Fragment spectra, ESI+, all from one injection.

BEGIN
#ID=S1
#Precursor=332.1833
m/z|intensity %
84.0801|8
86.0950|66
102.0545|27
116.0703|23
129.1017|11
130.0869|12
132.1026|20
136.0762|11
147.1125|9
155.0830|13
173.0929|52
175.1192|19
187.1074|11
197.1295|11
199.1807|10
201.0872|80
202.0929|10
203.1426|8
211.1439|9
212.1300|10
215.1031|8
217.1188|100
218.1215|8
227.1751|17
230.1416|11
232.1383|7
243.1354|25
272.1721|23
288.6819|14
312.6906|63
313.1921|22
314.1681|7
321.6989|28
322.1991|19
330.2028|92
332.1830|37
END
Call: Ion C14H26N3O6+, likely [M+H]+ of C14H25N3O6; structure open. Confidence 0.82. tR 1.9 min.
Peak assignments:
- m/z 332.1830 precursor
- m/z 314.1681 C14H24N3O5+ (loss of H2O)
- m/z 243.1354 C14H17N3O+•
- m/z 227.1751 C12H23N2O2+
- m/z 217.1188 C9H17N2O4+
- m/z 215.1031 C9H15N2O4+
- m/z 211.1439 C11H19N2O2+
- m/z 201.0872 C8H13N2O4+
- m/z 199.1807 C11H23N2O+
- m/z 187.1074 C8H15N2O3+
- m/z 173.0929 C7H13N2O3+
- m/z 147.1125 C6H15N2O2+
- m/z 136.0762 C8H10NO+
- m/z 132.1026 C6H14NO2+
- m/z 130.0869 C6H12NO2+
- m/z 129.1017 C6H13N2O+
- m/z 116.0703 C5H10NO2+
- m/z 102.0545 C4H8NO2+
- m/z 84.0801 C5H10N+

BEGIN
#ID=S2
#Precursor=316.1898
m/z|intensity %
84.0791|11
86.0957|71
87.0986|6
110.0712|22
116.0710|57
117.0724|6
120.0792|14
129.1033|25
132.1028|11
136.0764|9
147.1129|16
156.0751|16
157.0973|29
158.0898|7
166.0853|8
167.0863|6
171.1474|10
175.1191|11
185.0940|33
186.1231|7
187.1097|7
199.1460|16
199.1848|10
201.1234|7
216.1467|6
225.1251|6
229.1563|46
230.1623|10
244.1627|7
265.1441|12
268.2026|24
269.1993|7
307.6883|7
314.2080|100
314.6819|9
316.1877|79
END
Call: Tentative composition C14H26N3O5+. This scan alone may not settle the call. tR 1.9 min.

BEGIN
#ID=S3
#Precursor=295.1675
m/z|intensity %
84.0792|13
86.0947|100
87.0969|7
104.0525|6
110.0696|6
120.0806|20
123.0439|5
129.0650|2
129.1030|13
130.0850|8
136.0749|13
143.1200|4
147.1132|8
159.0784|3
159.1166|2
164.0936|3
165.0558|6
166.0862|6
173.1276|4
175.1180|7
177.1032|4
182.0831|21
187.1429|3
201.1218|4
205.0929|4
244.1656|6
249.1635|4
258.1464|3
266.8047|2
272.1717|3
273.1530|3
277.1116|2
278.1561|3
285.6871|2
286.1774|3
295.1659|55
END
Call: Composition C15H23N2O4+; not identified further. tR 1.9 min.

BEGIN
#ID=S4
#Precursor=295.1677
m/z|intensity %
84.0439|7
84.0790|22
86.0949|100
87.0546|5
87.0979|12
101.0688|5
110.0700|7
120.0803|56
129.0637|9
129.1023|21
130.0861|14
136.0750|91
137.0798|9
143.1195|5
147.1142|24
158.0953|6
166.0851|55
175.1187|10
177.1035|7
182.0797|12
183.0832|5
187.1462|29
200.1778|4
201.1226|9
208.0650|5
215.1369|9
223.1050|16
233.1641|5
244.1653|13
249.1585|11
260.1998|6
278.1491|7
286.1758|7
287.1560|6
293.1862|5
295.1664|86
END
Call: Composition C15H23N2O4+; not identified further. Likely class: Carboxylic acids and derivatives. Confidence 0.99. tR 2.0 min.
Peak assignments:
- m/z 295.1664 precursor
- m/z 249.1585 C14H21N2O2+ (loss of CH2O2)
- m/z 233.1641 C14H21N2O+ (loss of CH2O3)
- m/z 201.1226 C9H17N2O3+ (loss of C6H6O)
- m/z 182.0797 C9H12NO3+
- m/z 166.0851 C9H12NO2+
- m/z 158.0953 C11H12N+
- m/z 136.0750 C8H10NO+
- m/z 130.0861 C6H12NO2+
- m/z 129.1023 C6H13N2O+
- m/z 120.0803 C8H10N+
- m/z 87.0546 C3H7N2O+
- m/z 84.0439 C4H6NO+

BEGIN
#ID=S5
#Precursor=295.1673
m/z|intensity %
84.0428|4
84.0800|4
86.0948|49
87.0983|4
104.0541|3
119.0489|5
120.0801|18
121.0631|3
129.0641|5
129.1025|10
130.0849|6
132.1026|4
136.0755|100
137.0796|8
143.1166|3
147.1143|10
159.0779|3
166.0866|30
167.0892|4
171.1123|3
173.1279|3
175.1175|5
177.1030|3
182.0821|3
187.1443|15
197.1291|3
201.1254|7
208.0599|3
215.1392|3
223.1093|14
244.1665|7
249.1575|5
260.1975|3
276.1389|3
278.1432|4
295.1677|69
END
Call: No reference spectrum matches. No formula scored well. By mass alone: 129.1025 C6H13N2O+, 120.0801 C8H10N+. Possible markers: 120.0801 (phenylalanine immonium). tR 2.0 min.

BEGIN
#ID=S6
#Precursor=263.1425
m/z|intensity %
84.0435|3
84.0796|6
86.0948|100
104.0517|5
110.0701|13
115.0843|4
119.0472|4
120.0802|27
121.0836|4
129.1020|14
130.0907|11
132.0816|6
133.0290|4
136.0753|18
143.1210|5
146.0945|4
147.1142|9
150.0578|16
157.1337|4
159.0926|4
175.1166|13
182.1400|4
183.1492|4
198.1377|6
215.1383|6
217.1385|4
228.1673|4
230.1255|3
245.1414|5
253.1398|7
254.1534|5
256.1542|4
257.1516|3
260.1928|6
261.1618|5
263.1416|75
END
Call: Tentative composition C11H23N2O3S+. tR 2.0 min.

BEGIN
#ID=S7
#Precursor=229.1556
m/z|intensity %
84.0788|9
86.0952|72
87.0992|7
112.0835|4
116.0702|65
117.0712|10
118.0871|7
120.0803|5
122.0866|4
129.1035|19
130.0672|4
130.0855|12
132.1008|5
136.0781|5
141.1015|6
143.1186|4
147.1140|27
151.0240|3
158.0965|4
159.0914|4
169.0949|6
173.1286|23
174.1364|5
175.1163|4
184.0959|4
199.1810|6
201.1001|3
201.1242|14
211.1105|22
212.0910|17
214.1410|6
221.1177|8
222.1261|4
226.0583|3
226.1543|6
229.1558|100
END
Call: Ion C11H21N2O3+, likely [M+H]+ of C11H20N2O3; structure open. Likely class: Carboxylic acids and derivatives. Confidence 0.85. tR 2.0 min.
Peak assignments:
- m/z 229.1558 precursor
- m/z 201.1242 C9H17N2O3+ (loss of C2H4)
- m/z 184.0959 C9H14NO3+ (loss of C2H7N)
- m/z 173.1286 C8H17N2O2+ (loss of C3H4O)
- m/z 159.0914 C10H11N2+ (loss of CH10O3)
- m/z 158.0965 C11H12N+ (loss of H9NO3)
- m/z 143.1186 C7H15N2O+ (loss of C4H6O2)
- m/z 141.1015 C7H13N2O+ (loss of C4H8O2)
- m/z 132.1008 C6H14NO2+ (loss of C5H7NO)
- m/z 130.0855 C6H12NO2+ (loss of C5H9NO)
- m/z 120.0803 C8H10N+
- m/z 118.0871 C5H12NO2+
- m/z 116.0702 C5H10NO2+
- m/z 86.0952 C5H12N+

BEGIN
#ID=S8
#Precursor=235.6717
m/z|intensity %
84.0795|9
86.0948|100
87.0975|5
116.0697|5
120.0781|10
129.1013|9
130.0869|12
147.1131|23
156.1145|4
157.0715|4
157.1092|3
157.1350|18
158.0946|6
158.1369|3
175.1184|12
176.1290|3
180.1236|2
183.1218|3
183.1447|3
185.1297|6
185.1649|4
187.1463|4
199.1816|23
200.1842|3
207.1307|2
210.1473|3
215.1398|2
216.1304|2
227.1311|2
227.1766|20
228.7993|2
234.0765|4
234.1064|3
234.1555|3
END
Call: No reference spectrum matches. No formula scored well. tR 2.0 min.

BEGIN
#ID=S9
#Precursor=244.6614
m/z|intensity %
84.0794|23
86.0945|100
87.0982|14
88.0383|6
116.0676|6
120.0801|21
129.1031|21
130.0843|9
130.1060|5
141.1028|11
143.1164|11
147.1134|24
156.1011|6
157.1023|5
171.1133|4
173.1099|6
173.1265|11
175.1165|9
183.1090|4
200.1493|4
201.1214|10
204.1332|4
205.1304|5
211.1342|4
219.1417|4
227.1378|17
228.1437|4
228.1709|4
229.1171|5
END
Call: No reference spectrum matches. No formula scored well. tR 2.0 min.

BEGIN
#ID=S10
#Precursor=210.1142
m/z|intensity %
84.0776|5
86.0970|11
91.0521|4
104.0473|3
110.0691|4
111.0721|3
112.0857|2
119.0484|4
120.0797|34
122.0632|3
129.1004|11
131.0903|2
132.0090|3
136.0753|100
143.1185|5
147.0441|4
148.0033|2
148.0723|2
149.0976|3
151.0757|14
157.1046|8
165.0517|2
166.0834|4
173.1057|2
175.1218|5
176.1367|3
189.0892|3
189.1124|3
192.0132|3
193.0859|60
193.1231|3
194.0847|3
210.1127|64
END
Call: [M+H]+ of C11H15NO3, probably Tyrosine ethyl ester, CCOC(=O)C(N)Cc1ccc(O)cc1. Likely class: Carboxylic acids and derivatives. Confidence 0.77. tR 2.0 min.
Peak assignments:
- m/z 210.1127 precursor
- m/z 193.0859 C11H13O3+ (loss of NH3)
- m/z 151.0757 C9H11O2+ (loss of C2H5NO)
- m/z 147.0441 C9H7O2+ (loss of C2H9NO)
- m/z 136.0753 C8H10NO+ tyrosine immonium
- m/z 120.0797 C8H10N+ phenylalanine immonium
- m/z 119.0484 C8H7O+ (loss of C3H9NO2)
- m/z 86.0970 C5H12N+
Candidates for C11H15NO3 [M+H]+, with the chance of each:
- Tyrosine ethyl ester, CCOC(=O)C(N)Cc1ccc(O)cc1 (0.77)
- none of these (0.23)

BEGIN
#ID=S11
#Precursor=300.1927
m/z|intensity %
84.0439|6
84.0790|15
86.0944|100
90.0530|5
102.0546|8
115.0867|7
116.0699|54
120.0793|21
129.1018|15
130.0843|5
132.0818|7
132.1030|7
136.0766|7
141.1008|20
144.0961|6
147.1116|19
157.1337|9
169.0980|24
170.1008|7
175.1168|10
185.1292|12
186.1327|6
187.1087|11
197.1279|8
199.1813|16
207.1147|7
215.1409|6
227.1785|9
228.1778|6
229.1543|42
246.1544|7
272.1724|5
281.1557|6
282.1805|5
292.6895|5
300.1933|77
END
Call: Ion C14H26N3O4+, likely [M+H]+ of C14H25N3O4; structure open. Confidence 0.94. tR 2.0 min.
Peak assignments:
- m/z 300.1933 precursor
- m/z 282.1805 C14H24N3O3+ (loss of H2O)
- m/z 229.1543 C11H21N2O3+ (loss of C3H5NO)
- m/z 199.1813 C11H23N2O+
- m/z 197.1279 C10H17N2O2+
- m/z 187.1087 C11H13N3+•
- m/z 185.1292 C9H17N2O2+
- m/z 157.1337 C8H17N2O+
- m/z 147.1116 C6H15N2O2+
- m/z 141.1008 C7H13N2O+
- m/z 129.1018 C6H13N2O+
- m/z 120.0793 C8H10N+
- m/z 116.0699 C5H10NO2+
- m/z 115.0867 C5H11N2O+
- m/z 102.0546 C4H8NO2+
- m/z 84.0439 C4H6NO+

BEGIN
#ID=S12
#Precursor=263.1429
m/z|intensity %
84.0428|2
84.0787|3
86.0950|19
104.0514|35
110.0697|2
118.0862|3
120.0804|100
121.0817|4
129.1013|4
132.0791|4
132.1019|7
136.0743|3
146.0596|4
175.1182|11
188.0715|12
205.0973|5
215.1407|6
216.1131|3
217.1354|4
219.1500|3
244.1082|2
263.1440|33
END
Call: Likely Leu-met, CSCCC(NC(=O)C(N)CC(C)C)C(=O)O or a close isomer (C11H22N2O3S, [M+H]+). Likely class: Carboxylic acids and derivatives. This scan alone may not settle the call. Confidence 0.70. tR 2.0 min.
Peak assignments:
- m/z 263.1440 precursor
- m/z 217.1354 C10H21N2OS+ (loss of CH2O2)
- m/z 132.1019 C6H14NO2+
- m/z 129.1013 C6H13N2O+
- m/z 120.0804 C8H10N+
- m/z 104.0514 C4H10NS+
Candidates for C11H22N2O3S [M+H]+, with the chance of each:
- Leu-met, CSCCC(NC(=O)C(N)CC(C)C)C(=O)O (0.23)
- H-Ile-Met-OH, CCC(C)C(N)C(=O)NC(CCSC)C(=O)O (0.06)
- none of these (0.71)

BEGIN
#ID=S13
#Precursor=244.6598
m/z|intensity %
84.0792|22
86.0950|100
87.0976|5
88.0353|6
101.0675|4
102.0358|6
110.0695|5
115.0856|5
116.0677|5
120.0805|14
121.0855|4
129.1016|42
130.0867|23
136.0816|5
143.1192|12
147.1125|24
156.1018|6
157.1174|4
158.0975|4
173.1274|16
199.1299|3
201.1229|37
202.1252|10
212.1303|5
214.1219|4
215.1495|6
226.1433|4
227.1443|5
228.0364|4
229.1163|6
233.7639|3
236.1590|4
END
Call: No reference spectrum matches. No formula scored well. tR 2.0 min.

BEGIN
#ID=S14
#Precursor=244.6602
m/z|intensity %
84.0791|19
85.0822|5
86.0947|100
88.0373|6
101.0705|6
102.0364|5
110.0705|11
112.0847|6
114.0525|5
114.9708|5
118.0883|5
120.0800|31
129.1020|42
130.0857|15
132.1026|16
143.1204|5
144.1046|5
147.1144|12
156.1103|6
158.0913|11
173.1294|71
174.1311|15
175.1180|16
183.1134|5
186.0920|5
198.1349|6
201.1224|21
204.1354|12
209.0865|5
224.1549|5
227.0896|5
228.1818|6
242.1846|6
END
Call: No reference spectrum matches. No formula scored well. tR 2.1 min.

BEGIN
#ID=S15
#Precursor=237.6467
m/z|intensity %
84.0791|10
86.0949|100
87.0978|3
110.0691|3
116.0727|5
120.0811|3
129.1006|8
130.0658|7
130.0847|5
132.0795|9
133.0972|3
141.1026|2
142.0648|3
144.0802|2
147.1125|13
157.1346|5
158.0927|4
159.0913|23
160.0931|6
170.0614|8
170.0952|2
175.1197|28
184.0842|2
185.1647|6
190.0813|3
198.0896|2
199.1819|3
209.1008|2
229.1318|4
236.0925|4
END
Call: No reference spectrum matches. No formula scored well. tR 2.1 min.

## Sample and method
Species: Mus musculus
Mass spectrometer: maXis
Preparation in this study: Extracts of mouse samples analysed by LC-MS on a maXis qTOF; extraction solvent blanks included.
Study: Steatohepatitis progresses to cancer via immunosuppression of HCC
Keywords: HCC, NAFLD, NASH
MassIVE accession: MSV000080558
